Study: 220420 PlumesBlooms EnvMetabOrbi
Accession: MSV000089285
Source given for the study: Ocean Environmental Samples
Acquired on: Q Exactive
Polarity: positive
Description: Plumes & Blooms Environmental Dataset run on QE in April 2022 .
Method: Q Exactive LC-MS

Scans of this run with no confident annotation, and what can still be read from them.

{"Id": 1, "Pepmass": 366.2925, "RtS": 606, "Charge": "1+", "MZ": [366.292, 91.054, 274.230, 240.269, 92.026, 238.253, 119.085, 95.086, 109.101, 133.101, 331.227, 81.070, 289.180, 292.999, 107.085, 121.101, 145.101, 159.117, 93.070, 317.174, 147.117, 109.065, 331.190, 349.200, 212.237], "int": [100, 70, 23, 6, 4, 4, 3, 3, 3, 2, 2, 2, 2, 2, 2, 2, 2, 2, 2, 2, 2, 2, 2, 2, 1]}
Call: Likely formula C23H41ClN ([M]+, ion C23H41ClN+).
Candidates for C23H41ClN [M]+, with the chance of each: CCCCCCCCCCCCCC(Cl)[N+](C)(C)Cc1ccccc1 (in silico) (11%); CCCCCCCCCCCCC(Cl)C[N+](C)(C)Cc1ccccc1 (in silico) (4%); other (85%)
Annotated peaks: 91.054: C7H7+; 92.026: C3H7ClN+; 119.085: C9H11+; 238.253: C16H32N+ (loss of C7H9Cl); 240.269: C16H34N+ (loss of C7H7Cl); 274.230: C16H33ClN+ (loss of C7H8); 366.292: precursor

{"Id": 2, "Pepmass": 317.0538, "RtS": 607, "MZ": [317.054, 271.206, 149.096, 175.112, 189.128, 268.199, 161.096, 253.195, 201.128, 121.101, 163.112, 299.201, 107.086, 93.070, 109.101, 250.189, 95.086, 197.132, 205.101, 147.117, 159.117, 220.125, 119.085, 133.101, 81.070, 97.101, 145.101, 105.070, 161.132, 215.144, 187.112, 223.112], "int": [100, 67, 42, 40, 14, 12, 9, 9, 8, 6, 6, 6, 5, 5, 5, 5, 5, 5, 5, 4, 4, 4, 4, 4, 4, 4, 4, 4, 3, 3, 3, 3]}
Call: Small ions: 109.101 C8H13+, 107.086 C8H11+, 105.070 C8H9+, 97.101 C7H13+, 95.086 C7H11+, 93.070 C7H9+, 81.070 C6H9+. No formula scored well. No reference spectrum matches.

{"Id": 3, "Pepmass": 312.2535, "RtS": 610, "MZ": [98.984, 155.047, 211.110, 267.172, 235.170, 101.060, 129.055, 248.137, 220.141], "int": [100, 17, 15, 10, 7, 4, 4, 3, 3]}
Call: Tentative composition C18H34NO3+. Another ion of the same compound would help confirm this. Some main peaks are unassigned, so the spectrum may be mixed.

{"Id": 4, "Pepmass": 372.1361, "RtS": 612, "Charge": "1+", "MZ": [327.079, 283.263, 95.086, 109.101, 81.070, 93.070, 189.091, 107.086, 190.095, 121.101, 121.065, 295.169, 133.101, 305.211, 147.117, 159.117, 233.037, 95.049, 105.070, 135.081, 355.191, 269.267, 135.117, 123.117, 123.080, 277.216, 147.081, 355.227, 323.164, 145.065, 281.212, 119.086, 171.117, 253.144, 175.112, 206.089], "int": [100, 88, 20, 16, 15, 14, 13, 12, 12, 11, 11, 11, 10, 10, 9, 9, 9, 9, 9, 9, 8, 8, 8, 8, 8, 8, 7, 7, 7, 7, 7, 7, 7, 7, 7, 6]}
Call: Losses from the precursor: C2H7N to 327.079. Small ions: 171.117 C13H15+, 159.117 C12H15+, 147.117 C11H15+, 135.117 C10H15+, 135.081 C9H11O+, 133.101 C10H13+, 123.117 C9H15+, 123.080 C8H11O+, 121.101 C9H13+, 121.065 C8H9O+, 119.086 C9H11+, 109.101 C8H13+, 107.086 C8H11+, 105.070 C8H9+, 95.086 C7H11+, 95.049 C6H7O+, 93.070 C7H9+, 81.070 C6H9+. No formula scored well. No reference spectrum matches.

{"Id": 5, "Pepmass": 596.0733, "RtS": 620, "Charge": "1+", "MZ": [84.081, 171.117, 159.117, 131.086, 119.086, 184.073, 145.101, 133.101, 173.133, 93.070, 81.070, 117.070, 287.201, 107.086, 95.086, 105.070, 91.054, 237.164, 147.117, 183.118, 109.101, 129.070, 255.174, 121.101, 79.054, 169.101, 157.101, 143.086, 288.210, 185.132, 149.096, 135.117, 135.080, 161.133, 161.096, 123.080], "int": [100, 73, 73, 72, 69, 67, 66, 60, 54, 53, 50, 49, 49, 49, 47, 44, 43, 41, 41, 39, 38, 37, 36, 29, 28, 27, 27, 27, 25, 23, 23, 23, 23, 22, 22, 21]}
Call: Formula candidates: C20H22NO20+ (95% of fragment height). Assuming C20H22NO20+: assigned ions: 183.118 C14H15+, 173.133 C13H17+, 171.117 C13H15+, 169.101 C13H13+, 161.133 C12H17+, 161.096 C11H13O+, 159.117 C12H15+, 157.101 C12H13+, 149.096 C10H13O+, 147.117 C11H15+, 145.101 C11H13+, 143.086 C11H11+, 135.117 C10H15+, 135.080 C9H11O+, 133.101 C10H13+, 131.086 C10H11+, 129.070 C10H9+, 123.080 C8H11O+, 121.101 C9H13+, 119.086 C9H11+, 117.070 C9H9+, 109.101 C8H13+, 107.086 C8H11+, 105.070 C8H9+, 95.086 C7H11+, 93.070 C7H9+, 91.054 C7H7+, 84.081 C5H10N+, 81.070 C6H9+, 79.054 C6H7+. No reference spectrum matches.

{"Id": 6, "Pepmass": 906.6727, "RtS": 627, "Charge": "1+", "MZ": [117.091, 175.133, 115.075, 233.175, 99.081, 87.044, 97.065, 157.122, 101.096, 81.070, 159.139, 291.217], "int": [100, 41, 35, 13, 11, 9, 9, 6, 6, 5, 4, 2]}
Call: Likely CC(O)COC(C)COC(C)COC(C)COC(C)COC(C)COC(C)COC(C)COC(C)COC(C)COC(C)COC(C)COC(C)COC(C)COC(C)CO (C45H92O16, [M+NH4]+). Class: Organooxygen compounds.
Candidates for C45H92O16 [M+NH4]+, with the chance of each: CC(O)COC(C)COC(C)COC(C)COC(C)COC(C)COC(C)COC(C)COC(C)COC(C)COC(C)COC(C)COC(C)COC(C)COC(C)CO (77%); other (23%)
Annotated peaks: 81.070: C6H9+; 87.044: C4H7O2+; 97.065: C6H9O+; 99.081: C6H11O+; 101.096: C6H13O+; 115.075: C6H11O2+; 117.091: C6H13O2+; 157.122: C9H17O2+; 175.133: C9H19O3+; 233.175: C12H25O4+

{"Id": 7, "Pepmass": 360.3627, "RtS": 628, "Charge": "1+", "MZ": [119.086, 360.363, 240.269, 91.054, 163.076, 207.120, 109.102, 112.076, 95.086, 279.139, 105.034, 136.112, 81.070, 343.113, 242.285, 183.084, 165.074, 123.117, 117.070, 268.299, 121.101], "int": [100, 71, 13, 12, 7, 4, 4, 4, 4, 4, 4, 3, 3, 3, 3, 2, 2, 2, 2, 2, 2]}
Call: Tentatively (4-ethylphenyl)methyl-dimethyl-tetradecylazanium, CCCCCCCCCCCCCC[N+](C)(C)Cc1ccc(CC)cc1 or a related isomer (C25H46N, [M]+).
Candidates for C25H46N [M]+, with the chance of each: (4-ethylphenyl)methyl-dimethyl-tetradecylazanium, CCCCCCCCCCCCCC[N+](C)(C)Cc1ccc(CC)cc1 (58%); other (42%)
Annotated peaks: 91.054: C7H7+; 109.102: C8H13+; 119.086: C9H11+; 240.269: C16H34N+ (loss of C9H12); 360.363: precursor

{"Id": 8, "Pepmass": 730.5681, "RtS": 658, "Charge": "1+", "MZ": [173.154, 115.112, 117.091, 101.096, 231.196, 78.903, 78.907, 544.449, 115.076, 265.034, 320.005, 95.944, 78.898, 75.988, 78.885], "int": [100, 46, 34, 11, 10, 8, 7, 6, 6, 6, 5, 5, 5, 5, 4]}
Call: Likely formula C37H76O12 ([M+NH4]+, ion C37H80NO12+).
Candidates for C37H76O12 [M+NH4]+, with the chance of each: CCCCOCC(C)OCC(C)OCC(C)OCC(C)OCC(C)OCC(C)OCC(C)OCC(C)OCC(C)OCC(C)OCC(C)O (38%); CCCCOC(C)COC(C)COC(C)COC(C)COC(C)COC(C)COC(C)COC(C)COC(C)COC(C)COC(C)CO (13%); CCCCOCCCOCCCOCCCOCCCOCCCOCCCOCCCOCCCOCCCOCCCOCCCO (3%); other (46%)
Annotated peaks: 101.096: C6H13O+; 115.076: C6H11O2+; 115.112: C7H15O+; 117.091: C6H13O2+; 173.154: C10H21O2+; 231.196: C13H27O3+

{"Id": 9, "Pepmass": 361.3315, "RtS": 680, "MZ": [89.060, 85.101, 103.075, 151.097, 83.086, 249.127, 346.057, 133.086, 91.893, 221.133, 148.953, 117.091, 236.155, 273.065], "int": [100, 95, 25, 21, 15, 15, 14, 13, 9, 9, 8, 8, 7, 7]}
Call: Likely 2-[2-(2-pentadecoxyethoxy)ethoxy]ethanol, CCCCCCCCCCCCCCCOCCOCCOCCO or a close isomer (C21H44O4, [M+H]+).
Candidates for C21H44O4 [M+H]+, with the chance of each: 2-[2-(2-pentadecoxyethoxy)ethoxy]ethanol, CCCCCCCCCCCCCCCOCCOCCOCCO (71%); other (29%)
Annotated peaks: 83.086: C6H11+; 85.101: C6H13+; 103.075: C5H11O2+; 117.091: C6H13O2+; 151.097: C6H15O4+

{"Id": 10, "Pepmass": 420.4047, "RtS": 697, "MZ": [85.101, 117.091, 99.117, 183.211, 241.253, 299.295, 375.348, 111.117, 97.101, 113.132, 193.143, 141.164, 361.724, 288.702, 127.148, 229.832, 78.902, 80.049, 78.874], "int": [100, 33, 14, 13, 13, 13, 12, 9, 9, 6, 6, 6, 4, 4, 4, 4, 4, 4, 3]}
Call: Likely formula C24H50O4 ([M+NH4]+, ion C24H54NO4+).
Candidates for C24H50O4 [M+NH4]+, with the chance of each: CCCCCCCCCCCCCOCC(C)OCC(C)OCC(C)OCC (in silico) (14%); CCCCCCCCCCCCCCCOCC(C)OCC(C)OCC(C)O (in silico) (3%); other (83%)
Annotated peaks: 85.101: C6H13+; 97.101: C7H13+; 99.117: C7H15+; 111.117: C8H15+; 113.132: C8H17+; 117.091: C6H13O2+; 127.148: C9H19+; 141.164: C10H21+; 183.211: C13H27+; 193.143: C9H21O4+; 375.348: C22H47O4+ (loss of C2H7N)

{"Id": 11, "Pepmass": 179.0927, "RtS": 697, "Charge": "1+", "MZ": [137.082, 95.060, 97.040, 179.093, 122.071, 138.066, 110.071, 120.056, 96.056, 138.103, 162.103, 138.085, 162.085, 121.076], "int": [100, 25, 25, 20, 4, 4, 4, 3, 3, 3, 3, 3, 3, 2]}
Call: Likely formula C8H10N4O ([M+H]+, ion C8H11N4O+).
Annotated peaks: 95.060: C5H7N2+ (loss of C3H4N2O); 97.040: C4H5N2O+ (loss of C4H6N2); 122.071: C6H8N3+ (loss of C2H3NO); 137.082: C6H9N4+ (loss of C2H2O); 138.066: C6H8N3O+ (loss of C2H3N); 179.093: precursor

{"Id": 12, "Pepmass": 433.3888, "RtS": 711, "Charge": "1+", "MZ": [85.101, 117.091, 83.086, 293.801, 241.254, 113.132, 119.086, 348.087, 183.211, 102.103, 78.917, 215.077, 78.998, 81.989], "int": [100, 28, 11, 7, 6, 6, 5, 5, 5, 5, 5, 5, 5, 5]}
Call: Likely formula C25H52O5 ([M+H]+, ion C25H53O5+). Class: Organooxygen compounds. This scan alone may not settle the call.
Candidates for C25H52O5 [M+H]+, with the chance of each: CCCCCCCCCCCCCOCC(C)OCC(C)OCC(C)OCC(C)O (in silico) (15%); other (85%)
Annotated peaks: 83.086: C6H11+; 85.101: C6H13+; 113.132: C8H17+; 117.091: C6H13O2+; 119.086: C9H11+; 183.211: C13H27+

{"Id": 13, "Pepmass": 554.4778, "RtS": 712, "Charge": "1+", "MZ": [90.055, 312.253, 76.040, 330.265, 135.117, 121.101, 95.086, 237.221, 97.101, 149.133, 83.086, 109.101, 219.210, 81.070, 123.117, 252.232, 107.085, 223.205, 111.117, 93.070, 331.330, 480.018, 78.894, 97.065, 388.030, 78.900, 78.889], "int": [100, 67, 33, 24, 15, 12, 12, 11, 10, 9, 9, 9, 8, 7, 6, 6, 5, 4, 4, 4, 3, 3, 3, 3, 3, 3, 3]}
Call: Tentatively CC(C)CCCCCCCCCCCC(=O)OC(CCCCCCCCCCC(C)C)CC(=O)NCC(=O)O or a related isomer (C33H63NO5, [M+H]+). Class: Carboxylic acids and derivatives.
Candidates for C33H63NO5 [M+H]+, with the chance of each: Topostin B-553, CCCCCCCCCCCCCC(CC(=O)NCC(=O)O)OC(=O)CCCCCCCCCCCC(C)C (10%); CC(C)CCCCCCCCCCCC(=O)OC(CCCCCCCCCCC(C)C)CC(=O)NCC(=O)O (5%); other (85%)
Annotated peaks: 76.040: C2H6NO2+; 81.070: C6H9+; 83.086: C6H11+; 90.055: C3H8NO2+; 95.086: C7H11+; 97.101: C7H13+; 107.085: C8H11+; 109.101: C8H13+; 121.101: C9H13+; 123.117: C9H15+; 135.117: C10H15+; 149.133: C11H17+; 219.210: C16H27+; 223.205: C15H27O+; 237.221: C16H29O+; 252.232: C16H30NO+; 312.253: C18H34NO3+; 330.265: C18H36NO4+

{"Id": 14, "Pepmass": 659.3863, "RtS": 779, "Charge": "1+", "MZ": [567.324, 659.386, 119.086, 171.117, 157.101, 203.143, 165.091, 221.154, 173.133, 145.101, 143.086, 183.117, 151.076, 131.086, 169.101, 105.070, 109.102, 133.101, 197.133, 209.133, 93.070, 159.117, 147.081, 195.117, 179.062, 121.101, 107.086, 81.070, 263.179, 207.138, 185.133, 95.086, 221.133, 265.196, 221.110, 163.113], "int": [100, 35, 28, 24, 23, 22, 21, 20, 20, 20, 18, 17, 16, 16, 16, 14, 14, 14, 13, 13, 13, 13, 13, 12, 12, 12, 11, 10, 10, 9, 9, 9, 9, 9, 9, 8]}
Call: Small ions: 173.133 C13H17+, 171.117 C13H15+, 169.101 C13H13+, 165.091 C10H13O2+, 159.117 C12H15+, 157.101 C12H13+, 151.076 C9H11O2+, 145.101 C11H13+, 143.086 C11H11+, 133.101 C10H13+, 131.086 C10H11+, 121.101 C9H13+, 119.086 C9H11+, 109.102 C8H13+, 107.086 C8H11+, 105.070 C8H9+, 95.086 C7H11+, 93.070 C7H9+, 81.070 C6H9+. Formula candidates: C41H56O5P+ (100% of fragment height); C31H55N4O11+ (100% of fragment height). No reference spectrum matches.
